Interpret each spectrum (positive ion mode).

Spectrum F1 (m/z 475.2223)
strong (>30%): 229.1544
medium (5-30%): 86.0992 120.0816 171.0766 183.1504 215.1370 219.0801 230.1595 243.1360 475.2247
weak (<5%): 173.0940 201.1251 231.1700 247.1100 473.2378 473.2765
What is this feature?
The ion is C20H35N4O7S+. This scan alone may not settle the call. It comes off at 180 s.

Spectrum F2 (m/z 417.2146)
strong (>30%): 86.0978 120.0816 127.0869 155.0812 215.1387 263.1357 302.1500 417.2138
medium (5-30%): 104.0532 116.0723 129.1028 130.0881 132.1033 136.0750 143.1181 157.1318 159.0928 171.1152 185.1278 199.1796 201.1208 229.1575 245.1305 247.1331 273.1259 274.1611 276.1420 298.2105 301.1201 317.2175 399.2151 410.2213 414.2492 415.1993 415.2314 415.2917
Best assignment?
Ion C21H29N4O5+, likely [M+H]+ of C21H28N4O5; structure open. Class: Polypeptides. This scan alone may not settle the call. (p = 0.84). It comes off at 181 s.
Possible structures for C21H28N4O5 [M+H]+ (probability): NCC(=O)N1CCCC1C(=O)NC(Cc1ccccc1)C(=O)N1CCCC1C(=O)O (in silico), p=0.13; not listed, p=0.87

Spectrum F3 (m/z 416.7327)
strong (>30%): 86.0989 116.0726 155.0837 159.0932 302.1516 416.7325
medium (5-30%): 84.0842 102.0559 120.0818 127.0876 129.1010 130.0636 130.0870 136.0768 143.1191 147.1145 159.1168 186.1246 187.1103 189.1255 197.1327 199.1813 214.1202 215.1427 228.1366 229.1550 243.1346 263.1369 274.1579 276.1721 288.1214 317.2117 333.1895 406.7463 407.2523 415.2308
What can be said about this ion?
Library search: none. No formula scored well. Low-mass fragments fit 136.0768 C8H10NO+, 127.0876 C6H11N2O+, 120.0818 C8H10N+. It comes off at 175 s.

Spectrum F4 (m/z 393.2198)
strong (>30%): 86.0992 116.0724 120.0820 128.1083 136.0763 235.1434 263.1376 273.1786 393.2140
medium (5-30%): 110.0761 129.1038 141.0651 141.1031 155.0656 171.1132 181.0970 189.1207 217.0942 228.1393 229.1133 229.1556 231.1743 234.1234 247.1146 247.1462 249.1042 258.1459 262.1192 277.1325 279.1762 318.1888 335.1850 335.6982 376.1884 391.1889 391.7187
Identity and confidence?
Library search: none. No formula scored well. Mass differences fit C2H5NO2 to 318.1888. Low-mass fragments fit 136.0763 C8H10NO+, 128.1083 C7H14NO+, 120.0820 C8H10N+. It comes off at 175 s.

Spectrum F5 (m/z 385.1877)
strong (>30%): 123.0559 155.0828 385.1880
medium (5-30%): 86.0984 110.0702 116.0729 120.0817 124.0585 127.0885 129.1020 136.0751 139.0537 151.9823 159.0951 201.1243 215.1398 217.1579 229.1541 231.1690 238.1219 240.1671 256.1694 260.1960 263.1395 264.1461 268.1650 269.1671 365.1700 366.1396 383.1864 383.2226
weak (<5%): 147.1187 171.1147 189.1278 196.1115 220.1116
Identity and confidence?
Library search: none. No formula scored well. Low-mass fragments fit 123.0559 C6H7N2O+, 120.0817 C8H10N+. It comes off at 174 s.

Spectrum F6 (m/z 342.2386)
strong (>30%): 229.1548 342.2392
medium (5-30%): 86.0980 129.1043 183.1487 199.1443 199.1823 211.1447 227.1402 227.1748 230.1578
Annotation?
Ion C17H32N3O4+, likely [M+H]+ of C17H31N3O4; structure open. This scan alone may not settle the call. (p = 0.87). It comes off at 169 s.
Possible structures for C17H31N3O4 [M+H]+ (probability): diprotin A, CCC(C)C(N)C(=O)N1CCCC1C(=O)NC(C(=O)O)C(C)CC, p=0.19; Leu-Pro-Leu, CC(C)CC(N)C(=O)N1CCCC1C(=O)NC(CC(C)C)C(=O)O, p=0.05; Leu-Pro-Ile, CCC(C)C(NC(=O)C1CCCN1C(=O)C(N)CC(C)C)C(=O)O, p=0.04; Ile-Pro-Leu, CCC(C)C(N)C(=O)N1CCCC1C(=O)NC(CC(C)C)C(=O)O, p=0.03; not listed, p=0.69

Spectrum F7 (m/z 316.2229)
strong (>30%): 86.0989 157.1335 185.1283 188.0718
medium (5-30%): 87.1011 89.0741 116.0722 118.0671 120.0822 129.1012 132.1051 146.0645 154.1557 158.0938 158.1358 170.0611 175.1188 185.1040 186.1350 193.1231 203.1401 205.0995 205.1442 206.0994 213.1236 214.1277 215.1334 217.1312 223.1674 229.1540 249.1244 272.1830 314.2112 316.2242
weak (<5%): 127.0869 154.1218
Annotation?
The ion is C15H30N3O4+. This scan alone may not settle the call. It comes off at 169 s.

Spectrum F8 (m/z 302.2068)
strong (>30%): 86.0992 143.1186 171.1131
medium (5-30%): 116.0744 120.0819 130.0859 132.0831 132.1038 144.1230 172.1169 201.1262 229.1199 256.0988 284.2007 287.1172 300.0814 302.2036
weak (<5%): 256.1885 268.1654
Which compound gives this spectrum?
Ion C14H28N3O4+, likely [M+H]+ of C14H27N3O4; structure open. This scan alone may not settle the call. (p = 0.75). It comes off at 175 s.
Possible structures for C14H27N3O4 [M+H]+ (probability): Gly-Leu-Ile, CCC(C)C(NC(=O)C(CC(C)C)NC(=O)CN)C(=O)O, p=0.11; Gly-Ile-Ile, CCC(C)C(NC(=O)C(NC(=O)CN)C(C)CC)C(=O)O, p=0.07; Gly-Ile-Leu, CCC(C)C(NC(=O)CN)C(=O)NC(CC(C)C)C(=O)O, p=0.07; Ala-Val-Leu, CC(C)CC(NC(=O)C(NC(=O)C(C)N)C(C)C)C(=O)O, p=0.04; not listed, p=0.71

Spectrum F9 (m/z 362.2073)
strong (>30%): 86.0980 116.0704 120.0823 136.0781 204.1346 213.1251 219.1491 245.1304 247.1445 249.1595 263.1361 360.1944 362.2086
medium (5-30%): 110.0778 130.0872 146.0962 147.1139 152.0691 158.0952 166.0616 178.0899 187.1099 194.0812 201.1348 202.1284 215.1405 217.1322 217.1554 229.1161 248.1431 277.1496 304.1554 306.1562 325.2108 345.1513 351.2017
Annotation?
Best ion formula, uncertain: C19H28N3O4+. (p = 0.59). It comes off at 180 s.
Possible structures for C19H27N3O4 [M+H]+ (probability): Phe-Val-Pro, CC(C)C(NC(=O)C(N)Cc1ccccc1)C(=O)N1CCCC1C(=O)O, p=0.08; Val-Phe-Pro, CC(C)C(N)C(=O)NC(Cc1ccccc1)C(=O)N1CCCC1C(=O)O, p=0.08; Phe-Pro-Val, CC(C)C(NC(=O)C1CCCN1C(=O)C(N)Cc1ccccc1)C(=O)O, p=0.06; CCCC(N)C(=O)NC(Cc1ccccc1)C(=O)N1CCCC1C(=O)O (in silico), p=0.05; not listed, p=0.73

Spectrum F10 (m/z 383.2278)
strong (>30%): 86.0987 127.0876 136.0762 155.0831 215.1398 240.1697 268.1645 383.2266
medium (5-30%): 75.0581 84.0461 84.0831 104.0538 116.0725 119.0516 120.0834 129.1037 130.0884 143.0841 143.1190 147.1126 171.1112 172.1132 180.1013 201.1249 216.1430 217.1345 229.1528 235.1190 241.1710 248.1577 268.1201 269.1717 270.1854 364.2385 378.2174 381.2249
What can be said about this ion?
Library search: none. No formula scored well. Low-mass fragments fit 172.1132 C12H14N+, 136.0762 C8H10NO+, 127.0876 C6H11N2O+. It comes off at 168 s.

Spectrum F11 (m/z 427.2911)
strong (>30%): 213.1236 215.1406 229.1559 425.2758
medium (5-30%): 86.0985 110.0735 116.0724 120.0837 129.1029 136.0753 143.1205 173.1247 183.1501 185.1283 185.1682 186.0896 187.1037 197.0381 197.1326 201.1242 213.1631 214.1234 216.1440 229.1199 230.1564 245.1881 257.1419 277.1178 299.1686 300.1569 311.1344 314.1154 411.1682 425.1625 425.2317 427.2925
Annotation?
Ion C21H39N4O5+, likely [M+H]+ of C21H38N4O5; structure open. This scan alone may not settle the call. (p = 0.90). It comes off at 171 s.

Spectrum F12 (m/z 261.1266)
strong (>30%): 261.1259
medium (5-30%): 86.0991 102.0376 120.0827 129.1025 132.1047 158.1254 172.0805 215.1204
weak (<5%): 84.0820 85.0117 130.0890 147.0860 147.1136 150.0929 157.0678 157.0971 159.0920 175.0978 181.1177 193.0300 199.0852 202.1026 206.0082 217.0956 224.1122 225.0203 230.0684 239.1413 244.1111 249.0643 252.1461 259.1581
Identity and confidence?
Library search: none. No formula scored well. Low-mass fragments fit 150.0929 C9H12NO+, 147.1136 C6H15N2O2+, 84.0820 C5H10N+. It comes off at 168 s.

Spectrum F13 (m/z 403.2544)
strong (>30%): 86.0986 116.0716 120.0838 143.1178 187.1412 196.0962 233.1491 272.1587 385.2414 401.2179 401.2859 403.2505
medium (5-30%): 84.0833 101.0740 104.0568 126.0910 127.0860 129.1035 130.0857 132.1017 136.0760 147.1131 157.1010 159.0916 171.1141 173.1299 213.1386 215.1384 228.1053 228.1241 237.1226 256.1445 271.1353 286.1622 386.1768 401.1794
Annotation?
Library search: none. No formula scored well. Low-mass fragments fit 159.0916 C10H11N2+, 129.1035 C6H13N2O+, 116.0716 C5H10NO2+. It comes off at 178 s.

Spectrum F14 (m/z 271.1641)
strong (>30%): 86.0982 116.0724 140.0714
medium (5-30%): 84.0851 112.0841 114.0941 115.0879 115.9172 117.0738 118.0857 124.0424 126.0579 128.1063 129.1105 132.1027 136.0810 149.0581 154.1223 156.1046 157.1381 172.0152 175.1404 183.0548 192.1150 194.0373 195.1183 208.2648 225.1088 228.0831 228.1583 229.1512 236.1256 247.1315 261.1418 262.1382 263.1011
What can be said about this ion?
Best ion formula, uncertain: C13H23N2O4+. This scan alone may not settle the call. Much of the strong signal is not assigned to this ion. It comes off at 173 s.

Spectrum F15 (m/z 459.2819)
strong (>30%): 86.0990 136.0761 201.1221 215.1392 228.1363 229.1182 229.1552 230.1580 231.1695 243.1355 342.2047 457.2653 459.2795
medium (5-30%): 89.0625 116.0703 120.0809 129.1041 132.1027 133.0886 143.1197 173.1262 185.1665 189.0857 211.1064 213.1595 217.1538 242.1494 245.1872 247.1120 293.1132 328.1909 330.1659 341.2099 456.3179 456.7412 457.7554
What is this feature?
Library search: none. No formula scored well. Low-mass fragments fit 132.1027 C6H14NO2+, 120.0809 C8H10N+. It comes off at 171 s.

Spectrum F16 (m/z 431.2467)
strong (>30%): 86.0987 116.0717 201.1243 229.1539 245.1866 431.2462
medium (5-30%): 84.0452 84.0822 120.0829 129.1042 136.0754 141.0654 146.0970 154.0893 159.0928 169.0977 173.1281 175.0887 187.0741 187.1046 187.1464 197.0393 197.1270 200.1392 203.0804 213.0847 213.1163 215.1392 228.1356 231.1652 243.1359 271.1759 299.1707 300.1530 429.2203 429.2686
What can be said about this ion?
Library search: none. No formula scored well. Low-mass fragments fit 159.0928 C10H11N2+, 146.0970 C10H12N+, 116.0717 C5H10NO2+. It comes off at 174 s.

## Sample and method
Organism or sample type: Mus musculus
Acquired on: maXis
Material: feces
Genotype: Cd8a knockout
Strain: C57Bl/6
Time: 11 months
Extract: ethanol-water (9:1)
Antibiotics: none
Health: Colon, NASH, obese, CD8KO
Method: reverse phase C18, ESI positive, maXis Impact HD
Treatment: high-fat diet
Study: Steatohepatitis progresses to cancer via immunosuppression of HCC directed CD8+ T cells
